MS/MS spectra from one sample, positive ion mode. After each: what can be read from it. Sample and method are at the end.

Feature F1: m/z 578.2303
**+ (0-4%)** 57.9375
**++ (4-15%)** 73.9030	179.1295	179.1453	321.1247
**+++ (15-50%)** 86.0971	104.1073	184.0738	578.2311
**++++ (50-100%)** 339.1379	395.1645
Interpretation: Low-mass fragments fit 104.1073 C5H14NO+, 86.0971 C5H12N+. Commonly read as 104.1073 (choline), though other structures fit. Formula: undetermined. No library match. RT = 7.4 min

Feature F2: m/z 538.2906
**+ (0-4%)** 77.0427	93.0706	95.0860	98.8808	119.0859	135.1169	161.1331	165.8079	184.0732	368.8912	438.6738
**++ (4-15%)** 104.1076 [C5H14NO+]
**+++ (15-50%)** 86.0970 [C5H12N+]	333.2426	355.2247	538.2892 [precursor]
**++++ (50-100%)** 146.9819 [C2H5NaO4P+]	479.2170 [C23H37NaO7P+]
Interpretation: Likely formula C26H46NO7P ([M+Na]+, ion C26H46NNaO7P+). Likely class: Glycerophospholipids. (p = 0.95). RT = 7.4 min

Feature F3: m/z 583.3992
**++ (4-15%)** 85.0290 [C4H5O2+]	95.0496 [C6H7O+]	111.0445 [C6H7O2+]	113.0600 [C6H9O2+]	121.1013 [C9H13+]	129.0546 [C6H9O3+]	133.1013 [C10H13+]	135.1169 [C10H15+]	173.1328 [C13H17+]	205.1590 [C14H21O+]	205.1952 [C15H25+]	215.1796 [C16H23+]	247.1691	351.3053 [C26H39+]	391.3349	435.3261 [C30H43O2+]	537.3925	547.3819 [C36H51O4+]	565.3906 [C36H53O5+]
**+++ (15-50%)** 83.0498 [C5H7O+]	95.0860 [C7H11+]	109.1018 [C8H13+]	147.1165	149.1327 [C11H17+]	161.1325 [C12H17+]	163.1484 [C12H19+]	175.1481 [C13H19+]	177.1640 [C13H21+]	187.1486 [C14H19+]	191.1796 [C14H23+]	201.1640 [C15H21+]	409.3471 [C29H45O+]	437.3402
**++++ (50-100%)** 189.1639 [C14H21+]	203.1796 [C15H23+]	583.3992 [precursor]
Interpretation: Best ion formula, uncertain: C36H55O6+. Likely class: Prenol lipids. (p = 0.78). RT = 7.1 min

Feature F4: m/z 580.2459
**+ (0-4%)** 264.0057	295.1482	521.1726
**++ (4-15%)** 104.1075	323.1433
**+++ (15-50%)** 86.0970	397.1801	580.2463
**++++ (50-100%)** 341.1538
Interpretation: Low-mass fragments fit 104.1075 C5H14NO+, 86.0970 C5H12N+. Commonly read as 86.0970 (leucine or isoleucine immonium), though other structures fit. Ranked ion formulas (unconfirmed): C32H39NO7P+ (score 0.10, explains 100%). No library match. RT = 7.5 min

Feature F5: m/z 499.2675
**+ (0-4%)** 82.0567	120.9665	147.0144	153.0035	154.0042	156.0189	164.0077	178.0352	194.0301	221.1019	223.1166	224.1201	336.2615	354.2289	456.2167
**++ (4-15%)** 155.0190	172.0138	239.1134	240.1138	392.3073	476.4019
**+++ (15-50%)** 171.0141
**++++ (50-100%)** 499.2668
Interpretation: Composition C27H40NaO7+; not identified further. This ion alone may not settle the call. RT = 7.5 min

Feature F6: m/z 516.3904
**+ (0-4%)** 60.0816	86.0971	171.0145	178.1078 [C7H16NO4+]	239.1135	475.2211	475.3997
**++ (4-15%)** 132.1021 [C6H14NO2+]	184.0735 [C9H12O4+•]
**+++ (15-50%)** 104.1075 [C5H14NO+]
**++++ (50-100%)** 516.3901 [precursor]
Interpretation: Tentatively LDGCC 18:1, CCCCCCCCC=CCCCCCCCC(=O)OCC(O)COC(OCC[N+](C)(C)C)C(=O)[O-] or a related isomer (C28H53NO7, [M+H]+). (p = 0.62). RT = 7.5 min.
Structure candidates for C28H53NO7 [M+H]+, most likely first: LDGCC 18:1, CCCCCCCCC=CCCCCCCCC(=O)OCC(O)COC(OCC[N+](C)(C)C)C(=O)[O-]: 62%; something else: 38%

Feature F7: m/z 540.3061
**+ (0-4%)** 67.0550	81.0705	95.0860	104.1074	109.1015	121.1014
**++ (4-15%)** 357.2401
**+++ (15-50%)** 86.0970 [C5H12N+]	335.2581	540.3064 [precursor]
**++++ (50-100%)** 146.9818 [C2H5NaO4P+]	481.2328 [C23H39NaO7P+]
Interpretation: Tentatively the lipid LPC 18:3 (C26H48NO7P, [M+Na]+). (p = 0.64). RT = 7.5 min

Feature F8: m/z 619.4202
**++ (4-15%)** 75.0448 [C3H7O2+]	121.1015 [C9H13+]	131.0710 [C6H11O3+]	147.0653 [C6H11O4+]	147.1171 [C11H15+]	161.1326 [C12H17+]	187.1487 [C14H19+]	205.1594 [C14H21O+]	219.1743 [C15H23O+]	235.1694 [C15H23O2+]	249.1853 [C16H25O2+]	397.3108 [C27H41O2+]	425.3401	435.3264
**+++ (15-50%)** 71.0499 [C4H7O+]	95.0496 [C6H7O+]	95.0860 [C7H11+]	109.1015 [C8H13+]	111.0809 [C7H11O+]	129.0549 [C6H9O3+]	149.1327 [C11H17+]	163.1481 [C12H19+]	175.1482 [C13H19+]	177.1639 [C13H21+]	189.1639 [C14H21+]	191.1795 [C14H23+]	201.1639 [C15H21+]	207.1746 [C14H23O+]	215.1799 [C16H23+]	247.1695 [C16H23O2+]	391.3370 [C29H43+]	455.3516
**++++ (50-100%)** 85.0290 [C4H5O2+]	203.1797 [C15H23+]	409.3469 [C29H45O+]	437.3418 [C30H45O2+]
Interpretation: Tentatively CC1OC(OC2CCC3(C)C(CCC4(C)C3CC=C3C5CC(C)(C)CCC5(C(=O)O)CCC34C)C2(C)CO)C(O)C(O)C1O or a related isomer (C36H58O8, [M+H]+). Likely class: Prenol lipids. (p = 0.51). RT = 7.1 min.
Structure candidates for C36H58O8 [M+H]+, most likely first: CC1OC(OC2CCC3(C)C(CCC4(C)C3CC=C3C5CC(C)(C)CCC5(C(=O)O)CCC34C)C2(C)CO)C(O)C(O)C1O: 8%; CC1OC(OC(=O)C23CCC(C)(C)CC2C2=CCC4C5(C)CCC(O)C(C)(CO)C5CCC4(C)C2(C)CC3)C(O)C(O)C1O (in silico): 6%; CC(O)C(O)C(O)C(O)C1OCC2(C)C(CCC3(C)C2CCC2(C)C3CC=C3C4CC(C)(C)CCC4(C(=O)O)CCC32C)O1: 5%; something else: 81%

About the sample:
Organism: Anemone tomentosa
Mass spectrometer: Orbitrap Fusion
Study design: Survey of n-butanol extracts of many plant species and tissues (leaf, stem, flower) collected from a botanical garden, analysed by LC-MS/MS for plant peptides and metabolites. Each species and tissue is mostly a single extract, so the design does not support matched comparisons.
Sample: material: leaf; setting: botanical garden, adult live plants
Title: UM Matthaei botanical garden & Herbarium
